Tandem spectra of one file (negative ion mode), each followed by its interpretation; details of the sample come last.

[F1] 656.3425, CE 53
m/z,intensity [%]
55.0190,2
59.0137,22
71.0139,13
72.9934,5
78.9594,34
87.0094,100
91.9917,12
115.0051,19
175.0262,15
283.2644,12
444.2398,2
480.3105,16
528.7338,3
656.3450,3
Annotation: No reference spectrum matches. No formula scored well. Precursor loses C6H8O6 to 480.3105. Fragments with one fitting formula: 71.0139 C3H3O2-, 59.0137 C2H3O2-. Elutes at 7.8 min.

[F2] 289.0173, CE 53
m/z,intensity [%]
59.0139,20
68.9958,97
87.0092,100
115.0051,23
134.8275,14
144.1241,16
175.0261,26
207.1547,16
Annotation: [M+CF3COO]- of C6H8O6; probably Ascorbic acid, O=C1OC(C(O)CO)C(O)=C1O or a near isomer. This ion alone may not settle the call. Estimated probability 0.73. Elutes at 7.8 min.
Peak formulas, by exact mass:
  59.0139: C2H3O2-
  68.9958: CF3-
  87.0092: C3H3O3-
  115.0051: CH4FO5-

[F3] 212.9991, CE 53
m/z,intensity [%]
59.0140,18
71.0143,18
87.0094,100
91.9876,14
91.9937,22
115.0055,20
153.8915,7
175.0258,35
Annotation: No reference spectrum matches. No formula scored well. Fragments with one fitting formula: 71.0143 C3H3O2-, 59.0140 C2H3O2-. Elutes at 7.8 min.

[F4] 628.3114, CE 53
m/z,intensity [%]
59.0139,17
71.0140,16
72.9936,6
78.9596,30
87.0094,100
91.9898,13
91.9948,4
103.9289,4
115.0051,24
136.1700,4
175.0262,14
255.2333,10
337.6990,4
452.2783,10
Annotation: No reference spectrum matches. No formula scored well. Fragments with one fitting formula: 72.9936 C2HO3-, 71.0140 C3H3O2-, 59.0139 C2H3O2-. Elutes at 7.8 min.

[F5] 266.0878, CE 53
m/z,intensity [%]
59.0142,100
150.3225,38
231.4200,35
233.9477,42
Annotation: Ion formula C9H16NO8-; adduct and structure open. A better scan would help confirm this. Much of the strong signal is not assigned to this ion. Elutes at 7.9 min.

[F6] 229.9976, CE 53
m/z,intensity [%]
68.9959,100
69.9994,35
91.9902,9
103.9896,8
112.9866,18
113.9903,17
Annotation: Tentative composition C4H3F6O4-. What was isolated is the M+1 isotope of that ion. Estimated probability 0.79. Elutes at 7.9 min.

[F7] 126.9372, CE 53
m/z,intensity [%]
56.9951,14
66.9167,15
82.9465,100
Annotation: Likely inorganic or metal-containing ion. A better scan would help confirm this. Estimated probability 0.78. Elutes at 7.9 min.

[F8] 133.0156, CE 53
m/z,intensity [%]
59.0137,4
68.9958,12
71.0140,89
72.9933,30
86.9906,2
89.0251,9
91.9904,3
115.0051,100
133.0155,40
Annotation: Tentative composition C5HN4O-. A better scan would help confirm this. Elutes at 7.9 min.

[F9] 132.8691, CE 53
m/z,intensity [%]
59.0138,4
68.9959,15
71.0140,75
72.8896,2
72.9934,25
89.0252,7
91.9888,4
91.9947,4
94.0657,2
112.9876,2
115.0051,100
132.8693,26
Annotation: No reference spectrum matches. No formula scored well. The spectrum may be mixed. Elutes at 7.9 min.

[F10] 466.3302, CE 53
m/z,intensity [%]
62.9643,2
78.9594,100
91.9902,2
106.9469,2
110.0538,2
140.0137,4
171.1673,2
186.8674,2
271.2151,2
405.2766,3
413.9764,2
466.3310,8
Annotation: A weak lead: LPE O-18:0, C23H50NO6P, [M-H]-. Estimated probability 0.65. Elutes at 7.9 min.
Peak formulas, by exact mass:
  78.9594: O3P-
  466.3310: precursor

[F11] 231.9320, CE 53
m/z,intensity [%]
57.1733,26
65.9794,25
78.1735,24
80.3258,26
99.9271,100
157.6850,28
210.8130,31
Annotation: Likely inorganic or metal-containing ion. A better scan would help confirm this. Estimated probability 0.78. Elutes at 7.9 min.

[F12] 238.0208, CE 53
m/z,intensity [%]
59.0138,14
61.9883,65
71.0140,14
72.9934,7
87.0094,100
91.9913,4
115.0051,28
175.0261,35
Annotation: Tentative composition C6H8NO9-. Estimated probability 0.51. Elutes at 8.0 min.
Peak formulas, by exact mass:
  59.0138: C2H3O2-
  71.0140: C3H3O2-
  72.9934: C2HO3-
  87.0094: C3H3O3-

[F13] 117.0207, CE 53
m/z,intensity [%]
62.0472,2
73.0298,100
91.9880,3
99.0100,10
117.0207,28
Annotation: Ion formula C5HN4-; adduct and structure open. This ion alone may not settle the call. Elutes at 8.0 min.

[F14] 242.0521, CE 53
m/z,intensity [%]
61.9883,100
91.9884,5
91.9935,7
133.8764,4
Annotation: Tentative composition C6H12NO9-. A better scan would help confirm this. Estimated probability 0.72. Elutes at 8.0 min.

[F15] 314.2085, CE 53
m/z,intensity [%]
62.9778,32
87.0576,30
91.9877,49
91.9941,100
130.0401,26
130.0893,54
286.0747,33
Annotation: Tentative composition C15H28N3O4-. A better scan would help confirm this. Much of the strong signal is not assigned to this ion. Elutes at 8.0 min.

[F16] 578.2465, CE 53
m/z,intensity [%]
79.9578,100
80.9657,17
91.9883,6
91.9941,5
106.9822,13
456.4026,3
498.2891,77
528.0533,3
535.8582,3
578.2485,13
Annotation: [M-H]- of C26H45NO9S2; probably Taurochenodeoxycholic acid 3-sulfate, CC(CCC(=O)NCCS(=O)(=O)O)C1CCC2C3C(O)CC4CC(OS(=O)(=O)O)CCC4(C)C3CCC12C or a near isomer. Estimated probability 0.75. Elutes at 8.0 min.
Candidates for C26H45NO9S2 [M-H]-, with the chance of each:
  Taurochenodeoxycholic acid 3-sulfate, CC(CCC(=O)NCCS(=O)(=O)O)C1CCC2C3C(O)CC4CC(OS(=O)(=O)O)CCC4(C)C3CCC12C (0.19)
  Taurochenodeoxycholic acid 7-sulfate, CC(CCC(=O)NCCS(=O)(=O)O)C1CCC2C3C(OS(=O)(=O)O)CC4CC(O)CCC4(C)C3CCC12C (0.18)
  taurodeoxycholic acid 3-sulfate, CC(CCC(=O)NCCS(=O)(=O)O)C1CCC2C3CCC4CC(OS(=O)(=O)O)CCC4(C)C3CC(O)C12C (0.11)
  something else (0.52)
Peak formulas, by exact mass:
  80.9657: HO3S-
  498.2891: C26H44NO6S- loss of SO3
  578.2485: precursor

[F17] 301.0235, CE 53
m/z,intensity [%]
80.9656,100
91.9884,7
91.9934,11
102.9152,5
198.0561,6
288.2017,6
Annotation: Tentative composition C8H13O10S-. A better scan would help confirm this. Estimated probability 0.80. Elutes at 8.0 min.
Peak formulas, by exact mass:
  80.9656: HO3S-

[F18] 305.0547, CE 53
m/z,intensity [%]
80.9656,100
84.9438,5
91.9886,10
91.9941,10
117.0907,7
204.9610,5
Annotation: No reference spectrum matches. Ranked ion formulas (unconfirmed): C8H17O10S-, score 0.37. Elutes at 8.0 min.

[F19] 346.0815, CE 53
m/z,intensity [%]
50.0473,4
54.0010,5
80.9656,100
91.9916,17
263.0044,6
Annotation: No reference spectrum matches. Ranked ion formulas (unconfirmed): C10H20NO10S-, score 0.23. Elutes at 8.1 min.

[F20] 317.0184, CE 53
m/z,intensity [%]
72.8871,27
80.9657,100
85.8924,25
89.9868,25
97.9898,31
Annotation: Tentative composition C8H13O11S-. A better scan would help confirm this. Much of the strong signal is not assigned to this ion. Elutes at 8.1 min.

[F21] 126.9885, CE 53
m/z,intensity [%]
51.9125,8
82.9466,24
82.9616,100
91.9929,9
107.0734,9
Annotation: Likely inorganic or metal-containing ion. A better scan would help confirm this. Estimated probability 0.78. The spectrum may be mixed. Elutes at 8.1 min.

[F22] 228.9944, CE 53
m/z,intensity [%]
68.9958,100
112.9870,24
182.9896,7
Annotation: Tentative composition C4H3F6O4-. Estimated probability 0.84. Elutes at 8.1 min.
Peak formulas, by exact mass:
  68.9958: CF3-
  182.9896: C3HF6O2- loss of CH2O2

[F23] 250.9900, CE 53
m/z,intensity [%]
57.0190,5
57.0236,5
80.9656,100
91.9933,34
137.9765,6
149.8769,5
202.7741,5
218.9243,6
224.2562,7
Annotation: Likely inorganic or metal-containing ion. Estimated probability 0.65. Elutes at 8.1 min.

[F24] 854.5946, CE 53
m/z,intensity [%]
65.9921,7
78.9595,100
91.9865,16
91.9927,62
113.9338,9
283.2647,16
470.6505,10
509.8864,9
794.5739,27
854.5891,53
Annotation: C47H85NO10P-; most likely C46H84NO8P as [M+HCOO]-. No structure assigned. A better scan would help confirm this. Estimated probability 0.71. Elutes at 8.1 min.
Peak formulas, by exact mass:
  78.9595: O3P-
  283.2647: C18H35O2-
  854.5891: precursor

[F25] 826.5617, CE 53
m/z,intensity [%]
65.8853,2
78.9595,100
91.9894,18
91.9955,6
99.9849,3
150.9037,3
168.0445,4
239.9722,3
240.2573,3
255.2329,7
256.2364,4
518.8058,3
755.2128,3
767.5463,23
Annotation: Tentative composition C45H81NO10P-. A better scan would help confirm this. Estimated probability 0.69. Elutes at 8.2 min.
Peak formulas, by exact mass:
  78.9595: O3P-
  255.2329: C16H31O2-
  767.5463: C43H78NO8P-•

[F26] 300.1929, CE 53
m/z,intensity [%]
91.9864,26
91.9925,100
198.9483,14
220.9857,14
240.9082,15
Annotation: Ion formula C14H26N3O4-; adduct and structure open. A better scan would help confirm this. Much of the strong signal is not assigned to this ion. Elutes at 8.2 min.

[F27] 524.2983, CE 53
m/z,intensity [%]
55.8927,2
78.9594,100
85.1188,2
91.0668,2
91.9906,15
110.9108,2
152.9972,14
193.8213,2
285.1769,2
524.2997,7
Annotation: Tentative composition C24H47NO9P-. Estimated probability 0.64. Elutes at 8.2 min.
Peak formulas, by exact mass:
  78.9594: O3P-
  524.2997: precursor

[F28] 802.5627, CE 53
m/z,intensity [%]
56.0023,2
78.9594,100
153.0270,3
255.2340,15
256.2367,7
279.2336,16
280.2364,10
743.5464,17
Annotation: C43H81NO10P-; most likely C42H80NO8P as [M+HCOO]-. No structure assigned. Class: Glycerophospholipids. A better scan would help confirm this. Estimated probability 0.81. Elutes at 8.3 min.
Peak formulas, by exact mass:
  78.9594: O3P-
  255.2340: C16H31O2-
  279.2336: C18H31O2-
  743.5464: C41H78NO8P-•

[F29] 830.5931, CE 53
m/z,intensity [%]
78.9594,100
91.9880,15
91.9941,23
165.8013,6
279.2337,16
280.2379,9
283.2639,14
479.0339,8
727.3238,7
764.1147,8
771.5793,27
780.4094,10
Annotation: Tentative composition C45H85NO10P-. A better scan would help confirm this. Estimated probability 0.69. Elutes at 8.3 min.
Peak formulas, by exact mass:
  78.9594: O3P-
  279.2337: C18H31O2-
  283.2639: C18H35O2-
  771.5793: C43H82NO8P-•

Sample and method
Mass spectrometer: Thermo Q Exactive Orbitrap
Run details: run type: pooled QC; sample source: Quality Control; treatment group: Quality Control; chromatography: HILIC; Merck SeQuant ZIC-HILIC (150 x 2.1 mm, 5 µm); material: Duodenum
Project: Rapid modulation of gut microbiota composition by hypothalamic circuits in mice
